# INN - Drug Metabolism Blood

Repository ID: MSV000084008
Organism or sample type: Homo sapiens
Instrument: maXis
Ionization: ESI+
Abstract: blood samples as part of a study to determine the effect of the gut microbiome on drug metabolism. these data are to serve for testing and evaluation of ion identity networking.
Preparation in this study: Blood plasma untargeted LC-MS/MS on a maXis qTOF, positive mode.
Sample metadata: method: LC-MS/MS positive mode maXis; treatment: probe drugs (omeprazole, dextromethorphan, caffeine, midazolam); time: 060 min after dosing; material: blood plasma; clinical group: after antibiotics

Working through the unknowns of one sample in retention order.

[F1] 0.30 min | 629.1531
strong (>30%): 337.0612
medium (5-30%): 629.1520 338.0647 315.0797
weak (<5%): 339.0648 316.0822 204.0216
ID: Ranked ion formulas (unconfirmed): C30H29O15+ 0.23.

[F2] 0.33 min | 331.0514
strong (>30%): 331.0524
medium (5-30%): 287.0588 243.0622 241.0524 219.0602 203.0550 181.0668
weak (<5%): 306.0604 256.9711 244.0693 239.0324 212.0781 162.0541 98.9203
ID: Neutral losses: CO2 to 287.0588.

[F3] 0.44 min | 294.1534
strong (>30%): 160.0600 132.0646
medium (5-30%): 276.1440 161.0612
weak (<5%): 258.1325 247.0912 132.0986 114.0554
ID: Likely formula C12H23NO7 ([M+H]+, ion C12H24NO7+). Class: Carboxylic acids and derivatives.
Annotated peaks: 114.0554 C5H8NO2+ | 132.0646 C5H10NO3+ | 160.0600 C6H10NO4+ | 276.1440 C12H22NO6+

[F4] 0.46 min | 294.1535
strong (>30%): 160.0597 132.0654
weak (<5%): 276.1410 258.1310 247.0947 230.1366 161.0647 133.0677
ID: Likely formula C12H23NO7 ([M+H]+, ion C12H24NO7+). Class: Carboxylic acids and derivatives.
Annotated peaks: 132.0654 C5H10NO3+ | 160.0597 C6H10NO4+

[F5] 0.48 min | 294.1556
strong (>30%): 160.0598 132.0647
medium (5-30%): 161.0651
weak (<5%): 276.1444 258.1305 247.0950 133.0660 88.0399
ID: Likely formula C12H23NO7 ([M+H]+, ion C12H24NO7+). Class: Carboxylic acids and derivatives.
Annotated peaks: 132.0647 C5H10NO3+ | 160.0598 C6H10NO4+ | 276.1444 C12H22NO6+

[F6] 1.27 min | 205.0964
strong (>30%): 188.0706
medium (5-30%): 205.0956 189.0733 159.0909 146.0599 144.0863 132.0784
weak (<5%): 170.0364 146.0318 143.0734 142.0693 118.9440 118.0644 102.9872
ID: Likely Tryptophan, NC(Cc1c[nH]c2ccccc12)C(=O)O (C11H12N2O2, [M+H]+).
Candidates for C11H12N2O2 [M+H]+, with the chance of each: Tryptophan, NC(Cc1c[nH]c2ccccc12)C(=O)O 82% | something else 18%
Annotated peaks: 146.0599 C9H8NO+ | 159.0909 C10H11N2+ tryptophan immonium | 188.0706 C11H10NO2+ | 205.0956 C11H13N2O2+ precursor

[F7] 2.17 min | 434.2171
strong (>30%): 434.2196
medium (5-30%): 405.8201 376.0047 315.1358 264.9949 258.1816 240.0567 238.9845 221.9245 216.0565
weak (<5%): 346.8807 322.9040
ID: Best ion formula, uncertain: C23H32NO7+.

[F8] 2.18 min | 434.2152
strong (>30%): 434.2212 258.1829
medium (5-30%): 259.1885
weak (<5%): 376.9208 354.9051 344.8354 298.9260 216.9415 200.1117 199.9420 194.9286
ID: Ion formula C23H32NO7+; adduct and structure open. Class: Morphinans. A better scan would help confirm this.

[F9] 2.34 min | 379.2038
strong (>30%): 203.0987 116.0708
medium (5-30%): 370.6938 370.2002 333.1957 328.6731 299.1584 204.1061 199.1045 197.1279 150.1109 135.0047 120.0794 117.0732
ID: Neutral losses: CH2O2 to 333.1957. Fragments with one fitting formula: 150.1109 C6H16NO3+, 116.0708 C5H10NO2+. Ranked ion formulas (unconfirmed): C20H31N2O3S+ 0.27.

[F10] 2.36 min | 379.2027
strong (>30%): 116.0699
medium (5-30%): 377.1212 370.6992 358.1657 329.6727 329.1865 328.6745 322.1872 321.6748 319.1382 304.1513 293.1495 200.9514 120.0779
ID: Best ion formula, uncertain: C23H27N2O3+.
Annotated peaks: 116.0699 C5H10NO2+ | 329.1865 C19H25N2O3+

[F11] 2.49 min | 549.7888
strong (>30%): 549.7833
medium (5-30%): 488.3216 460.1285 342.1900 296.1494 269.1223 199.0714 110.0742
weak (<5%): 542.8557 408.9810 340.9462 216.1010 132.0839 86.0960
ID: Fragments with one fitting formula: 86.0960 C5H12N+. Commonly read as 86.0960 (leucine or isoleucine immonium), though other structures fit.

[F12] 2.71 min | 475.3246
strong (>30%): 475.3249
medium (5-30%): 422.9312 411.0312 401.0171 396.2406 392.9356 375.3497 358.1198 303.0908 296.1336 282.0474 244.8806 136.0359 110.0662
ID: Best ion formula, uncertain: C24H44N4NaO4+. Another ion of the same compound would help confirm this.

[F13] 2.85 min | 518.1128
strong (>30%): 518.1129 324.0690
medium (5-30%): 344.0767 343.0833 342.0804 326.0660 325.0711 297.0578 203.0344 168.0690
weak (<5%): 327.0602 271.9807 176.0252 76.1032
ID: Tentatively 1-hydroxymidazolam beta-glucuronide, O=C(O)C1OC(OCc2ncc3n2-c2ccc(Cl)cc2C(c2ccccc2F)=NC3)C(O)C(O)C1O or a related isomer (C24H21ClFN3O7, [M+H]+). Class: Benzodiazepines.
Candidates for C24H21ClFN3O7 [M+H]+, with the chance of each: 1-hydroxymidazolam beta-glucuronide, O=C(O)C1OC(OCc2ncc3n2-c2ccc(Cl)cc2C(c2ccccc2F)=NC3)C(O)C(O)C1O 65% | 4-hydroxymidazolam beta-glucuronide, Cc1ncc2n1-c1ccc(Cl)cc1C(c1ccccc1F)=NC2OC1OC(C(=O)O)C(O)C(O)C1O 5% | something else 30%
Annotated peaks: 168.0690 C5H12ClFN3+ | 342.0804 C18H14ClFN3O+ | 518.1129 C24H22ClFN3O7+ precursor

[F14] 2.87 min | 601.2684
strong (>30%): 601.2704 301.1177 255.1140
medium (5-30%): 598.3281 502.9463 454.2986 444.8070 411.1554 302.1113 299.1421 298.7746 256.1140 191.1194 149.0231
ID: Likely formula C33H36N4O7 ([M+H]+, ion C33H37N4O7+). Class: Tetrapyrroles and derivatives. A better scan would help confirm this.
Annotated peaks: 149.0231 C8H5O3+ | 191.1194 C11H15N2O+ | 601.2704 C33H37N4O7+ precursor

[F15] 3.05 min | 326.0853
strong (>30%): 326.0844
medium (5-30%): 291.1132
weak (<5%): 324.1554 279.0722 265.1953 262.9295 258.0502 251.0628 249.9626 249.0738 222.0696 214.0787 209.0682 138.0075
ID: Ion formula C18H14ClFN3+; adduct and structure open.

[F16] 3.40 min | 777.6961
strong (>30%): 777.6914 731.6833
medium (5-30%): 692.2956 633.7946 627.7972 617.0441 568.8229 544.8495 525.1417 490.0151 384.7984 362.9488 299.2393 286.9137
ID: Best ion formula, uncertain: C47H94NaO6+. A better scan would help confirm this.
Annotated peaks: 299.2393 C21H31O+ | 731.6833 C46H92NaO4+ | 777.6914 C47H94NaO6+ precursor

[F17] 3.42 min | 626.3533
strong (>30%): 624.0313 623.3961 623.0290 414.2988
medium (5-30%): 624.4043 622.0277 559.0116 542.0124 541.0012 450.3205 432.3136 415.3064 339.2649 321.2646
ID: Best ion formula, uncertain: C32H52NO11+. A better scan would help confirm this. Much of the strong signal is not assigned to this ion.

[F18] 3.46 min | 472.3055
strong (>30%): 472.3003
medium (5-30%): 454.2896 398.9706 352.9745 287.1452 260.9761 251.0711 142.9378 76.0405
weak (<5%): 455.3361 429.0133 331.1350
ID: Ion formula C26H43NNaO5+; adduct and structure open. Another ion of the same compound would help confirm this.

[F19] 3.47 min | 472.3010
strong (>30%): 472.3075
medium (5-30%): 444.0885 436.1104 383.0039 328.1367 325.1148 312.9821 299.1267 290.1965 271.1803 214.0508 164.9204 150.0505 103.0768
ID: Best ion formula, uncertain: C26H43NNaO5+. Another ion of the same compound would help confirm this.

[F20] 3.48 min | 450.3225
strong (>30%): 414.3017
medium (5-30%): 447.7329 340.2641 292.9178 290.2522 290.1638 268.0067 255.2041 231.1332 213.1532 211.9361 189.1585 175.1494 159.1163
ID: Ion formula C26H44NO5+; adduct and structure open. Class: Steroids and steroid derivatives.
Candidates for C26H43NO5 [M+H]+, with the chance of each: glycodeoxycholic acid, CC(CCC(=O)NCC(=O)O)C1CCC2C3CCC4CC(O)CCC4(C)C3CC(O)C12C 30% | something else 70%
Annotated peaks: 159.1163 C12H15+ | 175.1494 C13H19+ | 340.2641 C23H34NO+ | 414.3017 C26H40NO3+

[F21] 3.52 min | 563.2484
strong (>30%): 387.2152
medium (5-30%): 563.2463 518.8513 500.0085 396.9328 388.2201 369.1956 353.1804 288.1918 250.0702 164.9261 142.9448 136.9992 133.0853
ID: Ion formula C27H40NaO11+; adduct and structure open. A better scan would help confirm this.
Annotated peaks: 133.0853 C6H13O3+ | 353.1804 C15H29O9+ | 387.2152 C21H32NaO5+ | 563.2463 C27H40NaO11+ precursor

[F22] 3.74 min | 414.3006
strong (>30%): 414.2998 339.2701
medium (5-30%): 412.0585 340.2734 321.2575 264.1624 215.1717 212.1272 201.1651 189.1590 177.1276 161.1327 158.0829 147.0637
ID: Likely Glycoursodeoxycholic acid, CC(CCC(=O)NCC(=O)O)C1CCC2C3C(O)CC4CC(O)CCC4(C)C3CCC12C (C26H43NO5, [M+H-2H2O]+). Class: Steroids and steroid derivatives. A better scan would help confirm this.
Candidates, with the chance of each: Glycoursodeoxycholic acid, CC(CCC(=O)NCC(=O)O)C1CCC2C3C(O)CC4CC(O)CCC4(C)C3CCC12C as [M+H-2H2O]+ 74% | Glycohyodeoxycholic acid, CC(CCC(=O)NCC(=O)O)C1CCC2C3CC(O)C4CC(O)CCC4(C)C3CCC12C as [M+H-2H2O]+ 4% | CC(CCC(=O)NCC(=O)O)C1CCC2C3CC=C4CC(O)CCC4(C)C3CCC12C as [M+H-H2O]+ 4% | glycodeoxycholic acid, CC(CCC(=O)NCC(=O)O)C1CCC2C3CCC4CC(O)CCC4(C)C3CC(O)C12C as [M+H-2H2O]+ 3% | something else 15%
Annotated peaks: 158.0829 C7H12NO3+ (*C(C)CCC(=O)NCC(=O)O) | 161.1327 C12H17+ | 177.1276 C12H17O+ | 201.1651 C15H21+ | 212.1272 C11H18NO3+ | 264.1624 C15H22NO3+ | 321.2575 C24H33+ | 339.2701 C24H35O+ | 414.2998 C26H40NO3+ precursor

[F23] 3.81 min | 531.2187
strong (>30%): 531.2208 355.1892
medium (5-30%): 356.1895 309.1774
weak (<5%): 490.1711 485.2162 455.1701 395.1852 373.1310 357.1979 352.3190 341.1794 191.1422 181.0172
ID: Ion formula C26H36NaO10+; adduct and structure open. A better scan would help confirm this.
Annotated peaks: 341.1794 C14H29O9+ | 355.1892 C20H28NaO4+ | 373.1310 C20H21O7+ | 485.2162 C25H34NaO8+ | 531.2208 C26H36NaO10+ precursor

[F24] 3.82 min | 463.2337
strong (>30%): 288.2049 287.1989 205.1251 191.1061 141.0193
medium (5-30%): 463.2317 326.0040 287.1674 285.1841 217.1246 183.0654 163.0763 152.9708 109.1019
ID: Best ion formula, uncertain: C25H35O8+.
Annotated peaks: 109.1019 C8H13+ | 141.0193 C6H5O4+ | 163.0763 C10H11O2+ | 183.0654 C9H11O4+ | 191.1061 C12H15O2+ | 217.1246 C14H17O2+ | 285.1841 C19H25O2+ | 287.1674 C18H23O3+ | 287.1989 C19H27O2+ | 463.2317 C25H35O8+ precursor

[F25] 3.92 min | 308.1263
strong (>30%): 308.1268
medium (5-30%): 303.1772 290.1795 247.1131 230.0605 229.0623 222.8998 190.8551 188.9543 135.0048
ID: Ion formula C17H19NNaO3+; adduct and structure open. Another ion of the same compound would help confirm this.

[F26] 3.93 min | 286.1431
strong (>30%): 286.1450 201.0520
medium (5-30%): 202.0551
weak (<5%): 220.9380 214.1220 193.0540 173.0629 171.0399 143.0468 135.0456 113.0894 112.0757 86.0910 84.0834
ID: Ion formula C17H20NO3+; adduct and structure open. A better scan would help confirm this.

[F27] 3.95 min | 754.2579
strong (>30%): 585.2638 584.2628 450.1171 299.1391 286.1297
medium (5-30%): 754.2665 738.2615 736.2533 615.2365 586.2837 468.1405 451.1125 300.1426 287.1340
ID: Ranked ion formulas (unconfirmed): C34H44NO18+ 0.22.

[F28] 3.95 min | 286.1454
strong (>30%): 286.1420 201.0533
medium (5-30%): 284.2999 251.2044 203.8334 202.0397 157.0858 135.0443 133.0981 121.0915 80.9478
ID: Best ion formula, uncertain: C17H20NO3+. Class: Benzodioxoles.
Annotated peaks: 135.0443 C8H7O2+ | 157.0858 C8H13O3+ | 201.0533 C12H9O3+ | 286.1420 C17H20NO3+ precursor

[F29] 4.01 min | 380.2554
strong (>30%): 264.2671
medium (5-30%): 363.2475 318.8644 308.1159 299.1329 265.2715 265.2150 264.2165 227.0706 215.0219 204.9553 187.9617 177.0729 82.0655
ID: Ion formula C18H39NO5P+; adduct and structure open.
